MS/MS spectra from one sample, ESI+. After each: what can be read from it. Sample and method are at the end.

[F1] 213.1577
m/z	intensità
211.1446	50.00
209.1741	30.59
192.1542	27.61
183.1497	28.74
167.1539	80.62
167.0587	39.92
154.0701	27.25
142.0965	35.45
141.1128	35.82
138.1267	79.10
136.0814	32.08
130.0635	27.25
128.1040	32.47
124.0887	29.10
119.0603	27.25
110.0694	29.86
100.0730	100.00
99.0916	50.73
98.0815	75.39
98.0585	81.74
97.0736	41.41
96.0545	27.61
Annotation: Ion formula probably C11H21N2O2+. This scan alone may not settle the call. (p = 0.86). It comes off at 4.5 min.
Annotated peaks: m/z 97.0736 C5H9N2+; m/z 98.0585 C5H8NO+; m/z 99.0916 C5H11N2+; m/z 100.0730 C5H10NO+; m/z 128.1040 C7H14NO+ (loss of C4H7NO); m/z 138.1267 C9H16N+ (loss of C2H5NO2); m/z 167.1539 C10H19N2+ (loss of CH2O2)

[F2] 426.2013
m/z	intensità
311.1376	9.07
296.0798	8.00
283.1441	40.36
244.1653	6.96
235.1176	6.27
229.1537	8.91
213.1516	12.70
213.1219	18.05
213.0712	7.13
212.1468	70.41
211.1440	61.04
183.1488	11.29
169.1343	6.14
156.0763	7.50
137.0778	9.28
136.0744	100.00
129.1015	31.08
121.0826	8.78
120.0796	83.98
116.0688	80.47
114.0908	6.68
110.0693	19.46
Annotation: Tentatively Phe-Tyr-Pro, NC(Cc1ccccc1)C(=O)NC(Cc1ccc(O)cc1)C(=O)N1CCCC1C(=O)O or a related isomer (C23H27N3O5, [M+H]+). Likely class: Carboxylic acids and derivatives. (p = 0.69). It comes off at 4.2 min.
Annotated peaks: m/z 110.0693 C5H8N3+; m/z 114.0908 C6H12NO+; m/z 116.0688 C5H10NO2+; m/z 120.0796 C8H10N+; m/z 129.1015 C6H13N2O+; m/z 136.0744 C8H10NO+; m/z 156.0763 C6H10N3O2+; m/z 183.1488 C10H19N2O+; m/z 213.1219 C10H17N2O3+; m/z 229.1537 C11H21N2O3+; m/z 311.1376 C18H19N2O3+
Possible structures for C23H27N3O5 [M+H]+ (probability): Phe-Tyr-Pro, NC(Cc1ccccc1)C(=O)NC(Cc1ccc(O)cc1)C(=O)N1CCCC1C(=O)O 0.69; Tyr-Phe-Pro, NC(Cc1ccc(O)cc1)C(=O)NC(Cc1ccccc1)C(=O)N1CCCC1C(=O)O 0.03; other 0.28

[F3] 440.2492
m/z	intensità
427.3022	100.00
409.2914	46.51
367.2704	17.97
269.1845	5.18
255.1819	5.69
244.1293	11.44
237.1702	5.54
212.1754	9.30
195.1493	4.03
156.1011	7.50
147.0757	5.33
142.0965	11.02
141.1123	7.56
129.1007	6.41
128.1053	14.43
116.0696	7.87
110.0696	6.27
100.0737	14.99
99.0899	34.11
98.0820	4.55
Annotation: The ion is C20H34N5O6+. This scan alone may not settle the call. Some main peaks are unassigned, so the spectrum may be mixed. It comes off at 4.5 min.

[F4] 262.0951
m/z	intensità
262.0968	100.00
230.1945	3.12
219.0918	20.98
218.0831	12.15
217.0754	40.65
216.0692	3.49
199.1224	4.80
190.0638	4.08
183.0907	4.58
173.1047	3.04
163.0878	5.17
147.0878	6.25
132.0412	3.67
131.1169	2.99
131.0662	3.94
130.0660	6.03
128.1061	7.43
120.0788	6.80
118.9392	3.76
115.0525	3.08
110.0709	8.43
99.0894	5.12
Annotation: Ion C16H12N3O+, likely [M+H]+ of C16H11N3O; structure open. This scan alone may not settle the call. (p = 0.91). It comes off at 4.3 min.
Annotated peaks: m/z 115.0525 C9H7+; m/z 190.0638 C14H8N+ (loss of C2H4N2O); m/z 217.0754 C15H9N2+ (loss of CH3NO); m/z 219.0918 C15H11N2+ (loss of HNCO); m/z 262.0968 precursor

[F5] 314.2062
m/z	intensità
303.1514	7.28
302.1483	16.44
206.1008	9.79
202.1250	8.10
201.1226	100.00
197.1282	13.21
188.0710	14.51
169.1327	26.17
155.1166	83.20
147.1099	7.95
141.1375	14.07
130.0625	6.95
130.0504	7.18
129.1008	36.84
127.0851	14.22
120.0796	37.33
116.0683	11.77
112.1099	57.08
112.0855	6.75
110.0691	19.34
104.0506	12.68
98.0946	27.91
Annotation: Ion formula probably C15H28N3O4+. (p = 0.59). It comes off at 4.3 min.
Annotated peaks: m/z 98.0946 C6H12N+; m/z 110.0691 C5H8N3+; m/z 112.0855 C5H10N3+; m/z 112.1099 C7H14N+; m/z 116.0683 C5H10NO2+; m/z 120.0796 C8H10N+; m/z 127.0851 C6H11N2O+; m/z 129.1008 C6H13N2O+; m/z 130.0625 C9H8N+; m/z 141.1375 C8H17N2+; m/z 147.1099 C6H15N2O2+; m/z 155.1166 C8H15N2O+; m/z 169.1327 C9H17N2O+; m/z 197.1282 C10H17N2O2+; m/z 201.1226 C9H17N2O3+

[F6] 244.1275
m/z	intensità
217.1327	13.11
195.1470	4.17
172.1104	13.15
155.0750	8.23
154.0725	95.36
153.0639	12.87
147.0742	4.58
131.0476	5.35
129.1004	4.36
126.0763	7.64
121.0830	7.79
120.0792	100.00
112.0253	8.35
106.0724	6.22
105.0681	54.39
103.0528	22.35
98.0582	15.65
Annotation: Ion formula probably C10H18N3O4+. Possibly formed in the source. (p = 0.59). It comes off at 4.5 min.
Annotated peaks: m/z 98.0582 C5H8NO+; m/z 103.0528 C8H7+; m/z 105.0681 C8H9+; m/z 120.0792 C8H10N+; m/z 129.1004 C6H13N2O+; m/z 131.0476 C9H7O+; m/z 147.0742 C5H11N2O3+ (loss of C5H7NO); m/z 153.0639 C7H9N2O2+ (loss of C3H9NO2)

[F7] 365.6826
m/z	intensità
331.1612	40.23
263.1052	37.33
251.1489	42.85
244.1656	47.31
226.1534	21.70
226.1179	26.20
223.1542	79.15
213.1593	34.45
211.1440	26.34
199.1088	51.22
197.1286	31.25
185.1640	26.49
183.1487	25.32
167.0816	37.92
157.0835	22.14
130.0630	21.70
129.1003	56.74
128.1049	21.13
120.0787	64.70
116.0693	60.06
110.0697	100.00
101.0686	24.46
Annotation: Fragments with one fitting formula: 116.0693 C5H10NO2+, 101.0686 C4H9N2O+. It comes off at 4.3 min.

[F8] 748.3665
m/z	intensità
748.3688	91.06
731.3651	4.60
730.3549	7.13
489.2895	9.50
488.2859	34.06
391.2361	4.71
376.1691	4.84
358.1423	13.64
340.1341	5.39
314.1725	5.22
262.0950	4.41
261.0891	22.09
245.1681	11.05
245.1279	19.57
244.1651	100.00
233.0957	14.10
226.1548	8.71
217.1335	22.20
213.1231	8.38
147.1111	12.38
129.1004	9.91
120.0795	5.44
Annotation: Likely CSCCC(NC(=O)C(N)CCC(=O)O)C(=O)N1CCCC1C(=O)NC(Cc1ccccc1)C(=O)N1CCCC1C(=O)NC(CCCCN)C(=O)O or a close isomer (C35H53N7O9S, [M+H]+). Likely class: Polypeptides. (p = 0.75). It comes off at 4.4 min.
Annotated peaks: m/z 120.0795 C8H10N+; m/z 129.1004 C6H13N2O+; m/z 147.1111 C6H15N2O2+; m/z 730.3549 C35H52N7O8S+ (loss of H2O); m/z 748.3688 precursor
Possible structures for C35H53N7O9S [M+H]+ (probability): CSCCC(NC(=O)C(N)CCC(=O)O)C(=O)N1CCCC1C(=O)NC(Cc1ccccc1)C(=O)N1CCCC1C(=O)NC(CCCCN)C(=O)O 0.75; other 0.25

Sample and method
Sample origin: Xenorhabdus
Acquired on: impact
Preparation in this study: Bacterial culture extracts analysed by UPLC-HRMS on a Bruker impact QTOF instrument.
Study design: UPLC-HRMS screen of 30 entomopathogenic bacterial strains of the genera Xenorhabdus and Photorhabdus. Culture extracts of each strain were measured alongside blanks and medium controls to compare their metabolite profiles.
Data set: Xenorhabdus Photorhabdus GoetheUni
Keywords: Xenorhabdus, Photorhabus
MassIVE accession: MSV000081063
